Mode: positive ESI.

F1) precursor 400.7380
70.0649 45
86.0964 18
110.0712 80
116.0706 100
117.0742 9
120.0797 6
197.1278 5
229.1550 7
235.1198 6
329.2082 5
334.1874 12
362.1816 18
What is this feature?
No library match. No formula scored well. Low-mass fragments fit 116.0706 C5H10NO2+, 110.0712 C5H8N3+, 86.0964 C5H12N+, 70.0649 C4H8N+. Possible markers: 110.0712 (histidine immonium), 86.0964 (leucine or isoleucine immonium), 70.0649 (proline immonium). It comes off at 6.7 min.

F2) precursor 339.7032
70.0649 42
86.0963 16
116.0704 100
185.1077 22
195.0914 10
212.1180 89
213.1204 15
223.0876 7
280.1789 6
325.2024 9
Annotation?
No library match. No formula scored well. Low-mass fragments fit 116.0704 C5H10NO2+, 86.0963 C5H12N+, 70.0649 C4H8N+. Possible markers: 86.0963 (leucine or isoleucine immonium), 70.0649 (proline immonium). It comes off at 6.7 min.

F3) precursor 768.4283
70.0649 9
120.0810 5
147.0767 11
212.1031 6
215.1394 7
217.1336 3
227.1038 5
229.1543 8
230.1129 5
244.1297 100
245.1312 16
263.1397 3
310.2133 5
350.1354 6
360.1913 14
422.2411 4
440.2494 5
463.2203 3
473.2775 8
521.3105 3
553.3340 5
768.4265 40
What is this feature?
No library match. No formula scored well. Low-mass fragments fit 147.0767 C5H11N2O3+, 120.0810 C8H10N+, 70.0649 C4H8N+. It comes off at 6.8 min.

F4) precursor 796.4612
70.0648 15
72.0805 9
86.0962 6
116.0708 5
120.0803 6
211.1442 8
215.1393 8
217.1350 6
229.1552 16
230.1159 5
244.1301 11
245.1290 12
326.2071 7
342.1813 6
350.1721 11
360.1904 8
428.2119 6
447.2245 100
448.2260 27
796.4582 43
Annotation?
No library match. No formula scored well. Low-mass fragments fit 120.0803 C8H10N+, 86.0962 C5H12N+, 72.0805 C4H10N+, 70.0648 C4H8N+. It comes off at 6.9 min.

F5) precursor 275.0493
71.0491 4
86.0060 8 C3H4NS+
86.0600 4
102.0548 4
104.0706 6
112.0394 10 C5H6NO2+
115.0391 4
116.0496 3
127.1119 8
130.0495 23
132.0114 9 C4H6NO2S+
132.0653 6
144.0441 100 C9H6NO+
145.0477 12
148.0603 13
148.0962 3
150.0759 36
275.0476 11 C13H11N2O3S+ precursor
What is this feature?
C13H11N2O3S+; most likely C13H10N2O3S as [M+H]+. No structure assigned. Confidence 0.89. It comes off at 7.0 min.
Ranked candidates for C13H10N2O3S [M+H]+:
  Indolokine A4, O=C(C1=NC(C(=O)O)CS1)c1c[nH]c2ccccc12 (49%)
  not listed (51%)

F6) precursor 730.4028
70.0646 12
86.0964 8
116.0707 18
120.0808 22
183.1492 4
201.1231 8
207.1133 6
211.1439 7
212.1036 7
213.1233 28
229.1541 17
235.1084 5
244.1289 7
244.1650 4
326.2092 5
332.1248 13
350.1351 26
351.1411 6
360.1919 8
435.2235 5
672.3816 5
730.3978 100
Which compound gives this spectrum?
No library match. No formula scored well. Low-mass fragments fit 120.0808 C8H10N+, 116.0707 C5H10NO2+, 86.0964 C5H12N+, 70.0646 C4H8N+. Possible markers: 120.0808 (phenylalanine immonium), 86.0964 (leucine or isoleucine immonium), 70.0646 (proline immonium). It comes off at 7.0 min.

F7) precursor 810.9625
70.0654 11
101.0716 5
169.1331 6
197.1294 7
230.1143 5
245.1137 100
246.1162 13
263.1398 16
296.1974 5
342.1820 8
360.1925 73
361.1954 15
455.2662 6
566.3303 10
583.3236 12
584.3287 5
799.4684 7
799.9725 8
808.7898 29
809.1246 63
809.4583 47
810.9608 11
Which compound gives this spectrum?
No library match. No formula scored well. Low-mass fragments fit 169.1331 C9H17N2O+, 70.0654 C4H8N+. It comes off at 7.5 min.

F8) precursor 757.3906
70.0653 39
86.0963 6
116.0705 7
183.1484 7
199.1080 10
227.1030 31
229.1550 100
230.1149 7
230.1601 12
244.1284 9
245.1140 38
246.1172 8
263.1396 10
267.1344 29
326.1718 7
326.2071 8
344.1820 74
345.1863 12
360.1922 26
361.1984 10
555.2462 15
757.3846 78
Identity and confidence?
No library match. No formula scored well. Low-mass fragments fit 116.0705 C5H10NO2+, 86.0963 C5H12N+, 70.0653 C4H8N+. Possible markers: 70.0653 (proline immonium). It comes off at 7.7 min.

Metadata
Sample origin: Burkholderia
Mass spectrometer: impact
Preparation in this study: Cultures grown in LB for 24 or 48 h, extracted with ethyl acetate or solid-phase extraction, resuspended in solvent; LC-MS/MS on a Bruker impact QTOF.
Sample metadata: strain: Burkholderia cenocepacia K56-2; medium: LB; genotype: wild type; extract: solid-phase extraction
Study: Burkholderia trimethoprim LB
Keywords: Burkholderia, Trimethoprim
